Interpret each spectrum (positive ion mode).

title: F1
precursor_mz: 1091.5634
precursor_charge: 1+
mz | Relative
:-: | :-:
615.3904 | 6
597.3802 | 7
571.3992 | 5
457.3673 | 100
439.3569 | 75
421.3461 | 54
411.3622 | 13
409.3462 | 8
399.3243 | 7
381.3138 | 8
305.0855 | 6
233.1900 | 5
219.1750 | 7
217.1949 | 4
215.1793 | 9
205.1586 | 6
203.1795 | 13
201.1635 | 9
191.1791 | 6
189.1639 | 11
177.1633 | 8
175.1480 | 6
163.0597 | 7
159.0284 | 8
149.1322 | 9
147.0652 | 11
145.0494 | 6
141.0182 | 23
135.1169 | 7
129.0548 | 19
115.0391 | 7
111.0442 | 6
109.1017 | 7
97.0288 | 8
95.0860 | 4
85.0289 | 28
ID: [M+H]+ of C53H86O23; a weak lead is CC1OC(OC2C(OC3C(OC4CCC5(C)C(CCC6(C)C5CC=C5C7CC(C)(C)C(OC8OCC(O)C(O)C8O)C(O)C7(C)CCC56C)C4(C)CO)OC(C(=O)O)C(O)C3O)OC(CO)C(O)C2O)C(O)C(O)C1O or something close to it. Estimated probability 0.52. RT 5.1 min.
Fragment ions: 85.0289 = C4H5O2+; 95.0860 = C7H11+; 97.0288 = C5H5O2+; 109.1017 = C8H13+; 111.0442 = C6H7O2+; 115.0391 = C5H7O3+; 129.0548 = C6H9O3+; 135.1169 = C10H15+; 141.0182 = C6H5O4+; 145.0494 = C6H9O4+; 147.0652 = C6H11O4+; 149.1322 = C11H17+; 159.0284 = C6H7O5+; 163.0597 = C6H11O5+; 175.1480 = C13H19+; 177.1633 = C13H21+; 189.1639 = C14H21+; 191.1791 = C14H23+; 201.1635 = C15H21+; 203.1795 = C15H23+; 205.1586 = C14H21O+; 215.1793 = C16H23+; 217.1949 = C16H25+; 219.1750 = C15H23O+; 233.1900 = C16H25O+; 409.3462 = C29H45O+; 411.3622 = C29H47O+; 421.3461 = C30H45O+; 439.3569 = C30H47O2+; 457.3673 = C30H49O3+; 615.3904 = C36H55O8+
Ranked candidates for C53H86O23 [M+H]+: Kudzusaponin SA3, CC1OC(OC2C(OC3C(OC4CCC5(C)C(CCC6(C)C5CC=C5C7CC(C)(C)C(O)C(OC8OCC(O)C(O)C8O)C7(C)CCC56C)C4(C)CO)OC(C(=O)O)C(O)C3O)OC(CO)C(O)C2O)C(O)C(O)C1O 0.15; CC1OC(OC2C(OC3C(OC4CCC5(C)C(CCC6(C)C5CC=C5C7CC(C)(C)C(OC8OCC(O)C(O)C8O)C(O)C7(C)CCC56C)C4(C)CO)OC(C(=O)O)C(O)C3O)OC(CO)C(O)C2O)C(O)C(O)C1O 0.03; not listed 0.82

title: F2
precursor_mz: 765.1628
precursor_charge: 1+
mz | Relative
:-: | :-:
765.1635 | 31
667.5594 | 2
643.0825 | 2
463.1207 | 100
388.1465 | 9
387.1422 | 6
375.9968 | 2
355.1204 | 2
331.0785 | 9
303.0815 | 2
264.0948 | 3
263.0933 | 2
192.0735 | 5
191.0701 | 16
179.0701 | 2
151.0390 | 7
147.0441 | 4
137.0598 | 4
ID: C35H34NaO18+; most likely C35H34O18 as [M+Na]+. No structure assigned. Class: Flavonoids. Estimated probability 0.79. RT 5.1 min.
Fragment ions: 137.0598 = C8H9O2+; 147.0441 = C9H7O2+; 151.0390 = C8H7O3+; 191.0701 = C11H11O3+; 331.0785 = C15H16NaO7+; 387.1422 = C19H24NaO7+; 463.1207 = C20H24NaO11+; 765.1635 = C35H34NaO18+ precursor
Ranked candidates for C35H34O18 [M+Na]+: O=C(C=Cc1ccc(O)cc1)OC1C(Oc2c(-c3ccc(O)c(O)c3)oc3cc(O)cc(O)c3c2=O)OC(COC2OCC(O)C(O)C2O)C(O)C1O 0.13; not listed 0.87

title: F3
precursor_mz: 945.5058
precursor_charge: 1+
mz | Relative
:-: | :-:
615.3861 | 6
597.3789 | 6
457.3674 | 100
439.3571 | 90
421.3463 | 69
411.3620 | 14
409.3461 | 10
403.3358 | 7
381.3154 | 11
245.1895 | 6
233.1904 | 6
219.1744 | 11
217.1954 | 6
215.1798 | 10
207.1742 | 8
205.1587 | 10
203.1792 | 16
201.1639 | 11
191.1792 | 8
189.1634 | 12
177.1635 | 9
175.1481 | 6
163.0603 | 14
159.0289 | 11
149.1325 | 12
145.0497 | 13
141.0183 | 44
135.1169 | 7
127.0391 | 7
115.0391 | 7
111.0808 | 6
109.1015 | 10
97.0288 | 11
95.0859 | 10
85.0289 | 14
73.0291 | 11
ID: C47H77O19+; most likely C47H76O19 as [M+H]+. No structure assigned. Estimated probability 0.99. RT 5.2 min.
Fragment ions: 73.0291 = C3H5O2+; 85.0289 = C4H5O2+; 95.0859 = C7H11+; 97.0288 = C5H5O2+; 109.1015 = C8H13+; 111.0808 = C7H11O+; 115.0391 = C5H7O3+; 127.0391 = C6H7O3+; 135.1169 = C10H15+; 141.0183 = C6H5O4+; 145.0497 = C6H9O4+; 149.1325 = C11H17+; 159.0289 = C6H7O5+; 163.0603 = C6H11O5+; 175.1481 = C13H19+; 177.1635 = C13H21+; 189.1634 = C14H21+; 191.1792 = C14H23+; 201.1639 = C15H21+; 203.1792 = C15H23+; 205.1587 = C14H21O+; 207.1742 = C14H23O+; 215.1798 = C16H23+; 217.1954 = C16H25+; 219.1744 = C15H23O+; 233.1904 = C16H25O+; 245.1895 = C17H25O+; 381.3154 = C27H41O+; 403.3358 = C30H43+; 409.3461 = C29H45O+; 411.3620 = C29H47O+; 421.3463 = C30H45O+; 439.3571 = C30H47O2+; 457.3674 = C30H49O3+; 597.3789 = C36H53O7+
Ranked candidates for C47H76O19 [M+H]+: Kudzusaponin SA2, CC1(C)CC2C3=CCC4C5(C)CCC(OC6OC(C(=O)O)C(O)C(O)C6OC6OC(CO)C(O)C(O)C6O)C(C)(CO)C5CCC4(C)C3(C)CCC2(C)C(OC2OCC(O)C(O)C2O)C1O 0.25; CC1(C)CC2C3=CCC4C5(C)CCC(OC6OC(C(=O)O)C(O)C(O)C6O)C(C)(CO)C5CCC4(C)C3(C)CCC2(C)C(OC2OCC(O)C(OC3OC(CO)C(O)C(O)C3O)C2O)C1O 0.04; not listed 0.71

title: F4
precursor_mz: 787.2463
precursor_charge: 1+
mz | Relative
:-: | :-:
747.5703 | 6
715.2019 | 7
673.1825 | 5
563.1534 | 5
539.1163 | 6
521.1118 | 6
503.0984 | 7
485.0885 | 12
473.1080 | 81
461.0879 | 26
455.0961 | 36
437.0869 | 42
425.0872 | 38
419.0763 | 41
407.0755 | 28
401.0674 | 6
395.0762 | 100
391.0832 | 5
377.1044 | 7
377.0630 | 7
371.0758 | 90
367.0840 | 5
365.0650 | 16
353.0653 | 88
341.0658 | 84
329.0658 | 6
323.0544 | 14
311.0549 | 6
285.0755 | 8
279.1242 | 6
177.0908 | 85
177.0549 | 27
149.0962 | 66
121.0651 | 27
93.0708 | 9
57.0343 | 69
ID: Tentative composition C38H43O18+. A better scan would help confirm this. Estimated probability 0.68. RT 5.2 min.
Fragment ions: 57.0343 = C3H5O+; 93.0708 = C7H9+; 121.0651 = C8H9O+; 149.0962 = C10H13O+; 177.0549 = C10H9O3+; 177.0908 = C11H13O2+; 285.0755 = C16H13O5+; 311.0549 = C17H11O6+; 323.0544 = C18H11O6+; 329.0658 = C17H13O7+; 341.0658 = C18H13O7+; 353.0653 = C19H13O7+; 365.0650 = C20H13O7+; 371.0758 = C19H15O8+; 395.0762 = C21H15O8+; 407.0755 = C22H15O8+; 419.0763 = C23H15O8+; 425.0872 = C22H17O9+; 437.0869 = C23H17O9+; 461.0879 = C25H17O9+; 473.1080 = C23H21O11+; 503.0984 = C27H19O10+; 563.1534 = C30H27O11+; 715.2019 = C38H35O14+

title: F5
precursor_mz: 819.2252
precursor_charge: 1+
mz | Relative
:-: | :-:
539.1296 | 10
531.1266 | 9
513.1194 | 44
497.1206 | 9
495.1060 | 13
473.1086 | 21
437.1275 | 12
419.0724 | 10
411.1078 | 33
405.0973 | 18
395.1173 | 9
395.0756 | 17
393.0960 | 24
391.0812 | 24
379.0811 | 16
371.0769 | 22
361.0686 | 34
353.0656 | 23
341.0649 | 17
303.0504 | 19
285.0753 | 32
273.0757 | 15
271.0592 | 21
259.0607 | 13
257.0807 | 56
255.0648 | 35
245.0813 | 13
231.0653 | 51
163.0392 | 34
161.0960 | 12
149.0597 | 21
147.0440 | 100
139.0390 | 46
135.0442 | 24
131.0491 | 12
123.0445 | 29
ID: [M+H]+ of C45H38O15; a weak lead is Oc1ccc(C2Oc3c4c(c(C5c6ccc(O)cc6OC(c6ccc(O)c(O)c6)C5O)c(O)c3C(c3ccc(O)cc3O)C2O)OC(c2ccc(O)c(O)c2)C(O)C4)cc1 or something close to it. Class: Flavonoids. Estimated probability 0.52. RT 5.2 min.
Fragment ions: 123.0445 = C7H7O2+; 131.0491 = C9H7O+; 135.0442 = C8H7O2+; 139.0390 = C7H7O3+; 147.0440 = C9H7O2+; 149.0597 = C9H9O2+; 161.0960 = C11H13O+; 163.0392 = C9H7O3+; 231.0653 = C13H11O4+; 245.0813 = C14H13O4+; 255.0648 = C15H11O4+; 257.0807 = C15H13O4+; 259.0607 = C14H11O5+; 273.0757 = C15H13O5+; 285.0753 = C16H13O5+; 303.0504 = C15H11O7+; 341.0649 = C18H13O7+; 353.0656 = C19H13O7+; 371.0769 = C19H15O8+; 379.0811 = C21H15O7+; 391.0812 = C22H15O7+; 393.0960 = C22H17O7+; 395.0756 = C21H15O8+; 405.0973 = C23H17O7+; 411.1078 = C22H19O8+; 473.1086 = C23H21O11+; 513.1194 = C29H21O9+

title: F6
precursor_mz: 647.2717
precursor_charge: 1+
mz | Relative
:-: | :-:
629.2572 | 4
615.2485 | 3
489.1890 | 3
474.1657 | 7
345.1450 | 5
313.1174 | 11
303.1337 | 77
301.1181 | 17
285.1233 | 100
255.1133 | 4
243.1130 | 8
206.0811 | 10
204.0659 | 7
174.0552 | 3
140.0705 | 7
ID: Tentative composition C33H43O13+. A better scan would help confirm this. Much of the strong signal is not assigned to this ion. RT 5.4 min.

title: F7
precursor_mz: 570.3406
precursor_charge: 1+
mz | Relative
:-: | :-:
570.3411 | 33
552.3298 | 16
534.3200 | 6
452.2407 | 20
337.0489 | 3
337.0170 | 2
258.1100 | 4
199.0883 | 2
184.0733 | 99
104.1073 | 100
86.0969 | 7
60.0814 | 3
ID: Tentatively the lipid LPC 18:1;O3 (C26H52NO10P, [M+H]+). Estimated probability 0.95. RT 5.4 min.
Fragment ions: 86.0969 = C5H12N+; 104.1073 = C5H14NO+; 184.0733 = C5H15NO4P+; 452.2407 = C20H39NO8P+; 534.3200 = C26H49NO8P+; 552.3298 = C26H51NO9P+; 570.3411 = C26H53NO10P+ precursor

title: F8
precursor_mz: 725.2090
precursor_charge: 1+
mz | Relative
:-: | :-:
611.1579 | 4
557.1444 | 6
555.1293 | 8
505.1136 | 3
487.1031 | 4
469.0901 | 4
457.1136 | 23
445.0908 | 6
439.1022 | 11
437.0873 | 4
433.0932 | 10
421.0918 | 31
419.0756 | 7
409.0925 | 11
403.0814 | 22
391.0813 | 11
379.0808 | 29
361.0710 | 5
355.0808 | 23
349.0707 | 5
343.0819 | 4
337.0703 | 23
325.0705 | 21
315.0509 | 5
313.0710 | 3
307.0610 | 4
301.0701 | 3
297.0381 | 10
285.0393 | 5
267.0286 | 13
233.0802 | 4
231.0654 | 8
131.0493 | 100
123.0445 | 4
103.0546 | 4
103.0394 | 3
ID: Tentative composition C36H37O16+. A better scan would help confirm this. Estimated probability 0.73. RT 5.4 min.
Fragment ions: 131.0493 = C9H7O+; 231.0654 = C13H11O4+; 285.0393 = C15H9O6+; 315.0509 = C16H11O7+; 325.0705 = C18H13O6+; 337.0703 = C19H13O6+; 349.0707 = C20H13O6+; 355.0808 = C19H15O7+; 361.0710 = C21H13O6+; 379.0808 = C21H15O7+; 391.0813 = C22H15O7+; 403.0814 = C23H15O7+; 409.0925 = C22H17O8+; 419.0756 = C23H15O8+; 421.0918 = C23H17O8+; 433.0932 = C24H17O8+; 439.1022 = C23H19O9+; 445.0908 = C25H17O8+; 457.1136 = C23H21O10+; 557.1444 = C31H25O10+

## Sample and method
Sample origin: Dalbergia ecastaphyllum
Instrument: Orbitrap Fusion
Sample: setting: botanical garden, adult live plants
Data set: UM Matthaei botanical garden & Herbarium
